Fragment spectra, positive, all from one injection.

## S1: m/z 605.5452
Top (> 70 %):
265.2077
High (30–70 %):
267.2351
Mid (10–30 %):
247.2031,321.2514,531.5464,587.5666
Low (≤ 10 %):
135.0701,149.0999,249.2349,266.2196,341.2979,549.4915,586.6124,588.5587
Best ion formula, uncertain: C39H73O4+. This scan alone may not settle the call. RT = 3351 s

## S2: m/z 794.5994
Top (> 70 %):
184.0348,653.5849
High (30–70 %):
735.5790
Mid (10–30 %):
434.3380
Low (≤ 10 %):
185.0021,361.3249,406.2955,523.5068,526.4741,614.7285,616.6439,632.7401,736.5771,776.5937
Likely formula C46H84NO7P ([M+H]+, ion C46H85NO7P+). This scan alone may not settle the call. Estimated probability 0.71. RT = 3352 s.
Annotated peaks: 184.0348: C4H11NO5P+

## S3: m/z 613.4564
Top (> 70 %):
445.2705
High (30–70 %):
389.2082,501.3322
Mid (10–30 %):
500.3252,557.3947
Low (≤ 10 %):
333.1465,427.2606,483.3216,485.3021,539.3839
Formula candidates: C42H61O3+, score 0.80. Top candidate: [M+H]+ of C42H60O3. If C42H61O3+: assigned ions: 557.3947 C38H53O3+, 539.3839 C38H51O2+, 501.3322 C34H45O3+, 483.3216 C34H43O2+, 445.2705 C30H37O3+, 389.2082 C26H29O3+, 333.1465 C22H21O3+. Mass differences fit C4H8 to 557.3947. RT = 3362 s

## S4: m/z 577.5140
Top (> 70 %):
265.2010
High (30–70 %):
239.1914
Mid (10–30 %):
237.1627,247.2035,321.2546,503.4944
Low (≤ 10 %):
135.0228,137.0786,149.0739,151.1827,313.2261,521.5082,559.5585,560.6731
The ion is C37H69O4+. This scan alone may not settle the call. RT = 3373 s

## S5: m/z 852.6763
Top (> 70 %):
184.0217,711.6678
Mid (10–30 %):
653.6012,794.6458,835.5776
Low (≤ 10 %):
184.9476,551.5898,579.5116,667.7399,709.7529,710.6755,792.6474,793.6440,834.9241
Best ion formula, uncertain: C50H95NO7P+. This scan alone may not settle the call. RT = 3379 s

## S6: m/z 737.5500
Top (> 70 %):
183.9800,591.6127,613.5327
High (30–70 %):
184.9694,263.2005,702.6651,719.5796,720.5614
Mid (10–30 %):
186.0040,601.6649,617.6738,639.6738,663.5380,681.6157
Best ion formula, uncertain: C42H78N2O6P+. This scan alone may not settle the call. RT = 3381 s

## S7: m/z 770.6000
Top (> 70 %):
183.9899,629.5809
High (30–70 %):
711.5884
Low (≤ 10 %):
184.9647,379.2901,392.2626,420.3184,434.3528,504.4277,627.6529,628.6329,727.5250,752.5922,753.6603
Best ion formula, uncertain: C44H85NO7P+. RT = 3387 s.
Annotated peaks: 183.9899: C7H5O4P+•; 628.6329: C43H82NO+; 629.5809: C42H77O3+; 752.5922: C44H83NO6P+ (H2O lost)

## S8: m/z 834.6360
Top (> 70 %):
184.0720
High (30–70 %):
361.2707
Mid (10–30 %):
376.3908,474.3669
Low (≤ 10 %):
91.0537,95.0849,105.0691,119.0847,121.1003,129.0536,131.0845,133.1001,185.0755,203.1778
Small ions: 133.1001 C10H13+, 129.0536 C6H9O3+, 119.0847 C9H11+, 95.0849 C7H11+. RT = 3393 s

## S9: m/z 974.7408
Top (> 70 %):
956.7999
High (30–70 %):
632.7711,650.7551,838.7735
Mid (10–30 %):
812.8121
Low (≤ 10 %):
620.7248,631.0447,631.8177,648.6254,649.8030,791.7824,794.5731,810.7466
Best ion formula, uncertain: C54H104NO13+. This scan alone may not settle the call. RT = 3403 s

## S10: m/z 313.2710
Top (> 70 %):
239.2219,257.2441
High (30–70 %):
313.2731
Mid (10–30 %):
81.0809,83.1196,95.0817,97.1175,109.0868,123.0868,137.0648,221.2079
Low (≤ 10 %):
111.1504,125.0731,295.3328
The ion is C19H37O3+. This scan alone may not settle the call. Much of the strong signal is not assigned to this ion. RT = 3409 s

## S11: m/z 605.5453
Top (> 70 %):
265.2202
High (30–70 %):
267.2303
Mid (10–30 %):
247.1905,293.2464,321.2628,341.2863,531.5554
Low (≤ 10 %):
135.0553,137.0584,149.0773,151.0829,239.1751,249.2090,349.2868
Best ion formula, uncertain: C39H73O4+. RT = 3414 s

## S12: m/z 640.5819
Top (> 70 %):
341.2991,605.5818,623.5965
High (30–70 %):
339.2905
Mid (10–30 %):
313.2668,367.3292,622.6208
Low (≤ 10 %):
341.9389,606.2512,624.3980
The ion is C39H78NO5+. Much of the strong signal is not assigned to this ion. RT = 3416 s

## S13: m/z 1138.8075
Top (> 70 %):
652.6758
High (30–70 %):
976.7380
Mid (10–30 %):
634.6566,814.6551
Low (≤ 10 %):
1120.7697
Best ion formula, uncertain: C60H116NO18+. This scan alone may not settle the call. RT = 3419 s

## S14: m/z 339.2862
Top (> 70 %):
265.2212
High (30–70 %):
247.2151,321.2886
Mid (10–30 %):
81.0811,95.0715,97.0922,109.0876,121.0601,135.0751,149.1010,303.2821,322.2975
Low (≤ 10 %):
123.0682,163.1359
The ion is C21H39O3+. This scan alone may not settle the call. Much of the strong signal is not assigned to this ion. RT = 3421 s

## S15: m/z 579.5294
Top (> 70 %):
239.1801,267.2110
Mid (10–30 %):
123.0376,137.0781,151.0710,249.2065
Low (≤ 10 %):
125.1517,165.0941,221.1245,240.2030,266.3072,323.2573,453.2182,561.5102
The ion is C37H71O4+. This scan alone may not settle the call. RT = 3434 s

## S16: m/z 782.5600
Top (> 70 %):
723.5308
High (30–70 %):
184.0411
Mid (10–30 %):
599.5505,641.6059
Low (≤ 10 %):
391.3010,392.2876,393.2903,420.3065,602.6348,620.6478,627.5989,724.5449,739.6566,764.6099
Best ion formula, uncertain: C42H82NNaO8P+. This scan alone may not settle the call. RT = 3435 s

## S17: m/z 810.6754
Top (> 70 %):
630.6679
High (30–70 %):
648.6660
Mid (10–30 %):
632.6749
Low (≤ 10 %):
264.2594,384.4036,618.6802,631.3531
Best ion formula, uncertain: C48H92NO8+. This scan alone may not settle the call. RT = 3437 s

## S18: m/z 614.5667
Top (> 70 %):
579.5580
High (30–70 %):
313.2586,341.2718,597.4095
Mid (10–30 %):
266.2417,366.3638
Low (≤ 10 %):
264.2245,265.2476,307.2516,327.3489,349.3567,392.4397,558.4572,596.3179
Best ion formula, uncertain: C37H76NO5+. RT = 3439 s

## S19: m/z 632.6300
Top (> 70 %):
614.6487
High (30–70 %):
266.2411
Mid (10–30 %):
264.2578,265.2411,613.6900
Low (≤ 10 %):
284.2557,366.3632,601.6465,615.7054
Best ion formula, uncertain: C42H82NO2+. This scan alone may not settle the call. Much of the strong signal is not assigned to this ion. RT = 3443 s

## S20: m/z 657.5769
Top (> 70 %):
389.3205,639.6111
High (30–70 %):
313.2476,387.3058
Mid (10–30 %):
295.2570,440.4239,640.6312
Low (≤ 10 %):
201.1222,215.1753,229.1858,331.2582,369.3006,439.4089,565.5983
Best ion formula, uncertain: C43H77O4+. This scan alone may not settle the call. Much of the strong signal is not assigned to this ion. RT = 3445 s

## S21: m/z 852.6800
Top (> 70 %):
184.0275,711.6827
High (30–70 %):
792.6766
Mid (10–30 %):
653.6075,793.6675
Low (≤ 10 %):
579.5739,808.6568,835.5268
Tentatively the lipid PC O-42:4 (C50H94NO7P, [M+H]+). This scan alone may not settle the call. Estimated probability 0.58. RT = 3447 s.
Annotated peaks: 184.0275: C8H9O3P+•; 793.6675: C48H92NO5P+•

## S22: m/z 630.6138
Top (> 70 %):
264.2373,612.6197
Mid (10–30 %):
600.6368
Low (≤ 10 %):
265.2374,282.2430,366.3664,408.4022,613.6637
The ion is C42H80NO2+. This scan alone may not settle the call. Much of the strong signal is not assigned to this ion. RT = 3450 s

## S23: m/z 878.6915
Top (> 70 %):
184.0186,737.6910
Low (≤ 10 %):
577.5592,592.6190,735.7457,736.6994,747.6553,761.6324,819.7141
Best ion formula, uncertain: C52H97NO7P+. This scan alone may not settle the call. RT = 3468 s

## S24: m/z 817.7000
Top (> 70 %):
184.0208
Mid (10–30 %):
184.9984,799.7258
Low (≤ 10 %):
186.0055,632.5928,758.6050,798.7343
Best ion formula, uncertain: C47H96N2O6P+. The selected precursor is its M+2 isotope peak. RT = 3471 s

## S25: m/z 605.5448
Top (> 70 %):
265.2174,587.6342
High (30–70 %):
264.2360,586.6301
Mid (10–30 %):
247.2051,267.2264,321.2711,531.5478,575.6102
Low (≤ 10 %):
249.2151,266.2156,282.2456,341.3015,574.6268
Best ion formula, uncertain: C39H73O4+. RT = 3475 s

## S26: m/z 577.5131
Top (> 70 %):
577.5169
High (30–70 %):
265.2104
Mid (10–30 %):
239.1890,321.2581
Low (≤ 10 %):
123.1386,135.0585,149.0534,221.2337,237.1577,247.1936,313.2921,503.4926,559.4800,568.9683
Best ion formula, uncertain: C37H69O4+. This scan alone may not settle the call. RT = 3480 s

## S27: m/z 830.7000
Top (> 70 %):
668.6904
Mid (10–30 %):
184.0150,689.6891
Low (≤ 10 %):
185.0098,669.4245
Best ion formula, uncertain: C48H96NO9+. This scan alone may not settle the call. RT = 3487 s

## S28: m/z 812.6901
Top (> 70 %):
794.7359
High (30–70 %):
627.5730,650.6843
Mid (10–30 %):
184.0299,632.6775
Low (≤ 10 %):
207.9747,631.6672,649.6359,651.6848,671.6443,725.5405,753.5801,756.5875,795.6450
The ion is C48H94NO8+. This scan alone may not settle the call. RT = 3492 s

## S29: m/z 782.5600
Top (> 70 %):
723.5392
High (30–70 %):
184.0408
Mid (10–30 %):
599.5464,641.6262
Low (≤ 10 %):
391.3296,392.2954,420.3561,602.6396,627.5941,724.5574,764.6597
The ion is C42H82NNaO8P+. This scan alone may not settle the call. RT = 3495 s

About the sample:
Organism or sample type: Homo sapiens
MS platform: LTQ Orbitrap Velos
Study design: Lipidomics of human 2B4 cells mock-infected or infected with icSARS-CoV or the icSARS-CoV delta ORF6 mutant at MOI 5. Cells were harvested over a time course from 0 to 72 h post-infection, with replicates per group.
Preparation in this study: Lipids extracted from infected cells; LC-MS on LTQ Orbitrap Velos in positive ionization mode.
Run details: strain: 2B4; material: cells; dose: MOI 5; time: 24 h post-infection; method: lipidomics, positive ionization, LTQ Orbitrap Velos; treatment: icSARS-CoV infection
Data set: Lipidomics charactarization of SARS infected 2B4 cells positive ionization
Tags: proteomics
